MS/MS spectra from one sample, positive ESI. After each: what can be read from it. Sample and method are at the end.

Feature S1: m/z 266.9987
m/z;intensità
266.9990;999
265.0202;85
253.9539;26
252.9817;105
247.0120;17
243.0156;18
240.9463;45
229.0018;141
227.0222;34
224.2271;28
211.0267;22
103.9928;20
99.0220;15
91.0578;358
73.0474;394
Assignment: Likely metal adduct ion. (p = 0.59). RT 16.5 min.

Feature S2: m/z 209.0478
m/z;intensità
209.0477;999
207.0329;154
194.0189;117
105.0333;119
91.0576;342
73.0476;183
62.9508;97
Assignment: Likely siloxane background ion. (p = 0.95). RT 17.4 min.

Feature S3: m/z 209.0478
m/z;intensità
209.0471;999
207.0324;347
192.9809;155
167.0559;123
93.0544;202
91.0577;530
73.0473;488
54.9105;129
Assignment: Likely metal adduct ion. (p = 0.97). RT 16.8 min.

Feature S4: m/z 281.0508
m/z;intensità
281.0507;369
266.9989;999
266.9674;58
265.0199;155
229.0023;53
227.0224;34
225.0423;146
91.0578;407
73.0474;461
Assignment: Likely siloxane background ion. (p = 0.95). RT 16.9 min.

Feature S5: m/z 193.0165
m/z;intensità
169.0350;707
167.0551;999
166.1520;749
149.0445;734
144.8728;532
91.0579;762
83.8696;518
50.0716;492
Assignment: Likely siloxane background ion. A better scan would help confirm this. (p = 0.93). RT 16.7 min.

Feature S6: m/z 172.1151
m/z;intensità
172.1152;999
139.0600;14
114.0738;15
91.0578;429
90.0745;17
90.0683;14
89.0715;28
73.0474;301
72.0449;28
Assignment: Unassigned. RT 17.4 min.

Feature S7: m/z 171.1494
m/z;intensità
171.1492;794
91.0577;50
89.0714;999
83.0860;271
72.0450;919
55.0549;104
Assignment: Likely formula C9H18N2O ([M+H]+, ion C9H19N2O+). (p = 0.90). RT 17.6 min.
Chance of each structure for C9H18N2O [M+H]+: 3-Cyclohexyl-1,1-dimethylurea, CN(C)C(=O)NC1CCCCC1, p=0.14; none of these, p=0.86
Assigned peaks: 55.0549 = C4H7+; 72.0450 = C3H6NO+ (loss of C6H13N); 83.0860 = C6H11+ (loss of C3H8N2O); 89.0714 = C3H9N2O+ (loss of C6H10); 171.1492 = C9H19N2O+ precursor

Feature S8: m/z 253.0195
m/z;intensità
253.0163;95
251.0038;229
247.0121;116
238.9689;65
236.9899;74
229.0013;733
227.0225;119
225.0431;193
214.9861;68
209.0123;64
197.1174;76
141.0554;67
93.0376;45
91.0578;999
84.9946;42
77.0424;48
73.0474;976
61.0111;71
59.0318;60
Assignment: Reads as iron adduct ion (FeC7H17O4S+). (p = 0.92). RT 17.1 min.

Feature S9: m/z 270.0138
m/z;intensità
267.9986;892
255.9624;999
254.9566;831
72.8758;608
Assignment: Likely inorganic or metal-containing ion. (p = 0.65). RT 16.7 min.

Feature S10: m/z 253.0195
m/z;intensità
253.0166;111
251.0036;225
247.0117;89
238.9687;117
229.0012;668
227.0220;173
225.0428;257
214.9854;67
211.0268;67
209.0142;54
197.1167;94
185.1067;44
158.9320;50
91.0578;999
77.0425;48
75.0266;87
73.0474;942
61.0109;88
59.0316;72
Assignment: Reads as iron adduct ion (FeC7H17O4S+). (p = 0.92). RT 16.6 min.

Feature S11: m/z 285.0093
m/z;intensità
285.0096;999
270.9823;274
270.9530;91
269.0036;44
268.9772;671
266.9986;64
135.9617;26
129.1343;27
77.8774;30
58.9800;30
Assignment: Likely inorganic or metal-containing ion. (p = 0.80). RT 17.2 min.

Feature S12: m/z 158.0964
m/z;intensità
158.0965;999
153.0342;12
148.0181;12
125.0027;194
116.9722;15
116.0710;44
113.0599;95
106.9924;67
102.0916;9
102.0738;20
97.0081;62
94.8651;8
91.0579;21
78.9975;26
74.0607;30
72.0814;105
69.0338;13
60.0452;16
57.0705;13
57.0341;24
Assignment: Composition C11H12N+; not identified further. May be an in-source fragment. RT 16.2 min.

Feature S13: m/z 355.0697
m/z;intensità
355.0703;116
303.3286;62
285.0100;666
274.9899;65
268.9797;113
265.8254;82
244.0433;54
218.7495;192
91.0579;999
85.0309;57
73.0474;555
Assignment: Likely siloxane background ion. (p = 0.95). RT 17.5 min.

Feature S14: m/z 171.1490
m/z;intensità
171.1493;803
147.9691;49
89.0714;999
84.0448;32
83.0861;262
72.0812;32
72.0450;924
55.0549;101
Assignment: Likely formula C9H18N2O ([M+H]+, ion C9H19N2O+). (p = 0.89). RT 16.4 min.
Chance of each structure for C9H18N2O [M+H]+: 3-Cyclohexyl-1,1-dimethylurea, CN(C)C(=O)NC1CCCCC1, p=0.14; none of these, p=0.86
Assigned peaks: 55.0549 = C4H7+; 72.0450 = C3H6NO+ (loss of C6H13N); 83.0861 = C6H11+ (loss of C3H8N2O); 89.0714 = C3H9N2O+ (loss of C6H10); 171.1493 = C9H19N2O+ precursor

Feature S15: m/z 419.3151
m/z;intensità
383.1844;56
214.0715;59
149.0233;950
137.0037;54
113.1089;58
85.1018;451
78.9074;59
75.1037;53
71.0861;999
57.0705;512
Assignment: By mass alone: 149.0233 C8H5O3+, 85.1018 C6H13+, 71.0861 C5H11+. Possible markers: 149.0233 (phthalate). RT 16.4 min.

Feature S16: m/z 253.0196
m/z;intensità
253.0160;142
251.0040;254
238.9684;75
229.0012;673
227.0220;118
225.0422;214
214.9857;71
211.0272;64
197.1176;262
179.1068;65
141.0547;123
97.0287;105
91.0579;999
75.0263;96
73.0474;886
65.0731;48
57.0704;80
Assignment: Reads as iron adduct ion (FeC7H17O4S+). (p = 0.92). RT 16.1 min.

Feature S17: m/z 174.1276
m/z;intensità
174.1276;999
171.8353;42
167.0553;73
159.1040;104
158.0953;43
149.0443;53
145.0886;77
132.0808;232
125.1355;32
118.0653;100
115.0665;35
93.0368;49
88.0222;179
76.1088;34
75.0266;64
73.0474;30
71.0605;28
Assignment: Composition C12H16N+; not identified further. A better scan would help confirm this. RT 17.0 min.

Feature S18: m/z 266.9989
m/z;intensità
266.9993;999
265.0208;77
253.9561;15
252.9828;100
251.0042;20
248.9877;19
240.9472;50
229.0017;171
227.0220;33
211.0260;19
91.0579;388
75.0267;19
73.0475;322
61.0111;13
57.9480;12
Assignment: Likely metal adduct ion. (p = 0.59). RT 17.4 min.

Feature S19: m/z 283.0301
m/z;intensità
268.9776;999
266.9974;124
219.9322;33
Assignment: Likely inorganic or metal-containing ion. (p = 0.80). RT 16.5 min.

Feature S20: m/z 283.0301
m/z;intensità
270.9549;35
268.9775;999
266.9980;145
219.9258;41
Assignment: Likely inorganic or metal-containing ion. (p = 0.80). RT 17.3 min.

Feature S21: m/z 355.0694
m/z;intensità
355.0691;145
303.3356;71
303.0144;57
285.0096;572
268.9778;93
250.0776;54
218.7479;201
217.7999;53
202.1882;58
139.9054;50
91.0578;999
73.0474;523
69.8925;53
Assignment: Likely siloxane background ion. (p = 0.95). RT 16.8 min.

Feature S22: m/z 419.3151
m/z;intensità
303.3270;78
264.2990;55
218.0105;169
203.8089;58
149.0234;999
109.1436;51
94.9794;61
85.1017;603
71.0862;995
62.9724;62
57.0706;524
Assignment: Candidate ion formulas, none certain: C26H43O4+ (52% of fragment height). Top candidate: [M+H]+ of C26H42O4. If C26H43O4+: peaks explained: 149.0234 C8H5O3+, 85.1017 C6H13+, 71.0862 C5H11+, 57.0706 C4H9+. RT 16.9 min.

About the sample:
MS platform: Q Exactive HF
Sample: dose: 10 ug/mL; material: galinamide; run type: standard
Study: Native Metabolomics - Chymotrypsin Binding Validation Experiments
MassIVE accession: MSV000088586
